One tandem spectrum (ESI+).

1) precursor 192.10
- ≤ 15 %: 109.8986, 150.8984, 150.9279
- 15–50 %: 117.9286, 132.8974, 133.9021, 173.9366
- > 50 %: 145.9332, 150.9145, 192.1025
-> Reads as inorganic or metal-containing ion. This scan alone may not settle the call. (p = 0.78). It comes off at 300 s.

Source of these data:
Organism: Mus musculus
MS platform: ABI Sciex 5600 TripleTOF
Preparation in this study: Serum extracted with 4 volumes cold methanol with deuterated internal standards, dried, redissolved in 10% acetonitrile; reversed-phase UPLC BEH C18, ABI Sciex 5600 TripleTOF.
Run details: material: serum; genotype: wild type; treatment: untreated control; chromatography: Reversed phase; ACQUITY UPLC BEH C18 (100 x 2.1mm,1.7um)
Data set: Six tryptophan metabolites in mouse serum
